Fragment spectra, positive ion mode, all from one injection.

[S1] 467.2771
strong (>30%): 103.0392 [C4H7O3+] 313.2741 [C19H37O3+] 155.0107 [C3H8O5P+] 89.0598 [C4H9O2+] 57.0704 [C4H9+] 71.0859 [C5H11+] 95.0857 [C7H11+] 205.1593 [C14H21O+] 189.1644 [C14H21+] 85.1014 [C6H13+]
Result: C22H44O8P+; most likely C22H43O8P as [M+H]+. No structure assigned. This scan alone may not settle the call. Estimated probability 0.78. Eluted at 5.3 min.

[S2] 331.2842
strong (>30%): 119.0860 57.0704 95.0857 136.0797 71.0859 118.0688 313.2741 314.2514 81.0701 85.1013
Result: Neutral losses: H2O to 313.2741. Low-mass fragments fit 119.0860 C9H11+, 95.0857 C7H11+, 85.1013 C6H13+, 81.0701 C6H9+, 71.0859 C5H11+, 57.0704 C4H9+. No formula scored well. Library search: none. Eluted at 5.3 min.

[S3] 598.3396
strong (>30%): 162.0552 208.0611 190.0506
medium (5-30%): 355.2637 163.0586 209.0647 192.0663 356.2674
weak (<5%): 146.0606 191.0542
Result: No formula scored well. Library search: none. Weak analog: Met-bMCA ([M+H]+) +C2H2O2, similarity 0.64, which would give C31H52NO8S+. Eluted at 4.8 min.

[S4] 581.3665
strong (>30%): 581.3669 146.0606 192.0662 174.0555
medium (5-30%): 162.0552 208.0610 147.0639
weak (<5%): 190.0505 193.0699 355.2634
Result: Composition C30H54NaO9+; not identified further. Another ion of the same compound would help confirm this. Much of the strong signal is not assigned to this ion. Eluted at 4.9 min.

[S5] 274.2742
strong (>30%): 274.2744 [precursor]
medium (5-30%): 260.0380 88.0758 106.0865 121.1016 [C9H13+] 95.0856 [C7H11+] 105.0702
weak (<5%): 256.2640 [C16H34NO+ (loss of H2O)] 119.0859 147.1174
Result: Composition C16H36NO2+; not identified further. Estimated probability 0.99. Eluted at 4.5 min.

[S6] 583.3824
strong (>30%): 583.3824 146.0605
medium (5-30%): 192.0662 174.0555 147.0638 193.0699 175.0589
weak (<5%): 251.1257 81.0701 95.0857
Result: Composition C30H56NaO9+; not identified further. Another ion of the same compound would help confirm this. Eluted at 4.7 min.

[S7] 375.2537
strong (>30%): 151.0758 [C9H11O2+] 123.0445 [C7H7O2+] 375.2513 [precursor] 163.0756 [C10H11O2+] 81.0701 [C6H9+] 95.0857 [C7H11+]
medium (5-30%): 93.0701 [C7H9+] 359.2585 72.0448 119.0860 [C9H11+]
Result: C23H35O4+; most likely C23H34O4 as [M+H]+. No structure assigned. Estimated probability 0.74. Eluted at 5.3 min.
Ranked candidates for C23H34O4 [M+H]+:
  10% CC(=CCCC1(C)CCc2cc(O)c(C)c(C)c2O1)CCCC(C)C(=O)O
  90% none of these

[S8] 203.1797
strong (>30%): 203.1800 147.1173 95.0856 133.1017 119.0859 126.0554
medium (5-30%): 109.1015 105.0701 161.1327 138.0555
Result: Neutral losses: C3H6 to 161.1327, C4H8 to 147.1173. Low-mass fragments fit 161.1327 C12H17+, 147.1173 C11H15+, 133.1017 C10H13+, 119.0859 C9H11+, 109.1015 C8H13+, 105.0701 C8H9+, 95.0856 C7H11+. No formula scored well. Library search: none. Eluted at 5.5 min.

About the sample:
Sample origin: Mus musculus
Mass spectrometer: Q-Exactive
Run details: material: feces
Study: assorted dataset
